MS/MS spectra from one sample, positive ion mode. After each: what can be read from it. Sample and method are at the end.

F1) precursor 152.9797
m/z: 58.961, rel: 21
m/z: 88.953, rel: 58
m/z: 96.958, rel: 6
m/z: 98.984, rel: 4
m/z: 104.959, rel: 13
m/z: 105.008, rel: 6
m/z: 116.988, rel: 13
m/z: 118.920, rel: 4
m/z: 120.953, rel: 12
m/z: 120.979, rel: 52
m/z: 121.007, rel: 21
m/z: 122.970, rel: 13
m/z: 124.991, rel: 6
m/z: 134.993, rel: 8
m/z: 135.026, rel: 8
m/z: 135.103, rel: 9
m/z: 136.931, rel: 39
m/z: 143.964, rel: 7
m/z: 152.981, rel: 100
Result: Reads as inorganic or metal-containing ion. Observed at 5.0 min.

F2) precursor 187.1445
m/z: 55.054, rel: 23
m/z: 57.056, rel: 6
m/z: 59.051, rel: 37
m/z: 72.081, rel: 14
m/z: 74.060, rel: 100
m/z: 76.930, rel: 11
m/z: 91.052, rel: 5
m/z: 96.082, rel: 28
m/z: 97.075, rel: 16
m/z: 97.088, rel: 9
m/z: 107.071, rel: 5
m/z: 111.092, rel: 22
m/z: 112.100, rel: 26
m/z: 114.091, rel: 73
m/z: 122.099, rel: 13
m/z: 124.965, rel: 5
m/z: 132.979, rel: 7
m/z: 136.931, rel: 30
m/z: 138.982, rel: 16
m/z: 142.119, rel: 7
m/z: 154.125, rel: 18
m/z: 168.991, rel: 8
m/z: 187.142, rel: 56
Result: Precursor loses C3H9NO2 to 96.082. Observed at 5.1 min.

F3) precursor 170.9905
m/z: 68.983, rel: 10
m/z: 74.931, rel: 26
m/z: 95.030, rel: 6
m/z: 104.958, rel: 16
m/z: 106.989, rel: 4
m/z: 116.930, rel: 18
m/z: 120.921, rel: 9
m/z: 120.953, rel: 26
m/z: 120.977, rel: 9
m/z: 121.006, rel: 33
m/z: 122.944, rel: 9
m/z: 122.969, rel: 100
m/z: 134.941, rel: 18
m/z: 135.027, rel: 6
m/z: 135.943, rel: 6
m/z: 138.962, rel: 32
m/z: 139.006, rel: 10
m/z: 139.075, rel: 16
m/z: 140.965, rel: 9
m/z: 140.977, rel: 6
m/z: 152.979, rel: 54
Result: Reads as inorganic or metal-containing ion. Observed at 5.1 min.

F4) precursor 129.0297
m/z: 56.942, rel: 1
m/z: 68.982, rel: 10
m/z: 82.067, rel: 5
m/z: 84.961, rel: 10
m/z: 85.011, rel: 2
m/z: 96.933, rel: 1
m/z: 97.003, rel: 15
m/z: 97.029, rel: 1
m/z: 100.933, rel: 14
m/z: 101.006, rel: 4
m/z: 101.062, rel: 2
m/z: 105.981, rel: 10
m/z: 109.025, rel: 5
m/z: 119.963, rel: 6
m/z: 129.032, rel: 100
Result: Reads as inorganic or metal-containing ion. A better scan would help confirm this. Observed at 5.1 min.

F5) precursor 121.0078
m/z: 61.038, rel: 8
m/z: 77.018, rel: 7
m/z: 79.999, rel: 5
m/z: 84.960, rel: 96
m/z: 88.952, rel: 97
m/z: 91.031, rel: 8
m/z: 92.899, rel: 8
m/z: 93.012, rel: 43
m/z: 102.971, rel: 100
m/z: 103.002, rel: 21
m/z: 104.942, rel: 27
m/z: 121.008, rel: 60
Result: Reads as inorganic or metal-containing ion. Observed at 5.1 min.

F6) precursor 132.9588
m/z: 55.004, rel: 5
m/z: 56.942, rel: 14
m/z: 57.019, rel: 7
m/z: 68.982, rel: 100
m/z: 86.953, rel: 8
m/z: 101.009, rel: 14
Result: Reads as inorganic or metal-containing ion. Observed at 5.1 min.

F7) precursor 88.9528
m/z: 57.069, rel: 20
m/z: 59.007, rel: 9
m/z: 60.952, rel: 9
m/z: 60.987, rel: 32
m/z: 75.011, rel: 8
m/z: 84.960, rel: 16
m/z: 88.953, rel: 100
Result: Reads as inorganic or metal-containing ion. Observed at 5.1 min.

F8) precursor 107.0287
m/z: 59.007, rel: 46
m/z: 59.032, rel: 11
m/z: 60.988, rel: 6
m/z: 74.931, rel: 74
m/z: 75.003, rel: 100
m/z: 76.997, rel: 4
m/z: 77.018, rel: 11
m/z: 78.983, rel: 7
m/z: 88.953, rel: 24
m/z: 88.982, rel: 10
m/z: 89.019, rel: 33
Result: Precursor loses CH2O to 77.018, CH4O to 75.003. Observed at 5.2 min.

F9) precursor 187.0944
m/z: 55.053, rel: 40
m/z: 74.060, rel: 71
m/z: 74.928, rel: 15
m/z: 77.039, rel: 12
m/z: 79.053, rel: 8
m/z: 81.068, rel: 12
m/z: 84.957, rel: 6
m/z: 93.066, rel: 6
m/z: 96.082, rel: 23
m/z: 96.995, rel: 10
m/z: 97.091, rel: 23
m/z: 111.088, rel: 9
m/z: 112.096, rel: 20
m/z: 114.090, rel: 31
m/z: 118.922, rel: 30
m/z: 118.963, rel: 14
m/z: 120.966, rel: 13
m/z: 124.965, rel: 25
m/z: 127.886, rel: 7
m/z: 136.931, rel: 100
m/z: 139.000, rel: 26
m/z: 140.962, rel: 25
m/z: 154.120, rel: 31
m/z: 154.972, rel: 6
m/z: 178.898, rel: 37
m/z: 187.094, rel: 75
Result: Unknown. Observed at 5.2 min.

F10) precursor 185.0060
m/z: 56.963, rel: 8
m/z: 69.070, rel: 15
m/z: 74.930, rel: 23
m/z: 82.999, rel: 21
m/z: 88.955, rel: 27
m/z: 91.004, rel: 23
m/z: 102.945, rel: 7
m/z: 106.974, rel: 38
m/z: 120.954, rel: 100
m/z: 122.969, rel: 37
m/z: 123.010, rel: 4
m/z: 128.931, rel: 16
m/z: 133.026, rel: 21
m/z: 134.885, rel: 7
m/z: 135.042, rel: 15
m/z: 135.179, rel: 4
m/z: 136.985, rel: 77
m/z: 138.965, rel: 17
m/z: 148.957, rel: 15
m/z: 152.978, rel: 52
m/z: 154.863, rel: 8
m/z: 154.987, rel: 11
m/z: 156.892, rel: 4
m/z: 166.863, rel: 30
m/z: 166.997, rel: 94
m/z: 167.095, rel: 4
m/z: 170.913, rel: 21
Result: Reads as inorganic or metal-containing ion. A better scan would help confirm this. Observed at 5.2 min.

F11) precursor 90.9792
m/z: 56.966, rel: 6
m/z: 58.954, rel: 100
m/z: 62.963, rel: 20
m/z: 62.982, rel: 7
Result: Reads as inorganic or metal-containing ion. Observed at 5.2 min.

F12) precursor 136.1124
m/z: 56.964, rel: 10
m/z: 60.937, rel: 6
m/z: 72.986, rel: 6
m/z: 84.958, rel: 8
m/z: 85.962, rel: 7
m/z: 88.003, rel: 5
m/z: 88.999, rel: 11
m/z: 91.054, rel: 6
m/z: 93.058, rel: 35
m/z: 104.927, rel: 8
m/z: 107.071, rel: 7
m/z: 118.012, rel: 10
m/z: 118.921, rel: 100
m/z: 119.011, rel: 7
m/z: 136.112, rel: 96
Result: Tentative composition C9H14N+. Observed at 5.2 min.

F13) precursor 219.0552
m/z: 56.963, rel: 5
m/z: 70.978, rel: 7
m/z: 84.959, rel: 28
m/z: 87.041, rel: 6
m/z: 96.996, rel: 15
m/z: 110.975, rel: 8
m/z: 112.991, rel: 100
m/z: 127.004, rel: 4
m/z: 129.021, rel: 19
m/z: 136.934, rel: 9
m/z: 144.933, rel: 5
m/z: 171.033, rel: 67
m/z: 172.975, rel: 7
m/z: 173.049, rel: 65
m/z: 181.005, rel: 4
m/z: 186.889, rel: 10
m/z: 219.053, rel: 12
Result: Reads as calcium adduct ion (CaC7H15O5+). Observed at 5.3 min.

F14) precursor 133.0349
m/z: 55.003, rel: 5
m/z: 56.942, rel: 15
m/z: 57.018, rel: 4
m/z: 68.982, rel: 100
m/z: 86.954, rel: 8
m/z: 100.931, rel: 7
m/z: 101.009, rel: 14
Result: Reads as magnesium adduct ion (MgC3H9O4+). Observed at 5.3 min.

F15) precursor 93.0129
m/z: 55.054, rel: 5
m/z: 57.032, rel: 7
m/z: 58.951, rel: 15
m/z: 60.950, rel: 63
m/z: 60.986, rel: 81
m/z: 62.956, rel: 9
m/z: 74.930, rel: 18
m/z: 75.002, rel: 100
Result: Reads as inorganic or metal-containing ion. A better scan would help confirm this. Observed at 5.3 min.

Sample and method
Organism or sample type: Mus musculus
Acquired on: 6545 Q-TOF LC/MS
This injection: health: ARDS (acute respiratory distress syndrome); latitude and longitude as deposited: 40.00 N, 83.02 W; material: bronchoalveolar lavage fluid; extract: chloroform-methanol-water (1:3:1); treatment: IL-4 engineered extracellular vesicles
Dataset: Untargeted metabolomics of mice BALF (treatment of ARDS with EVs)
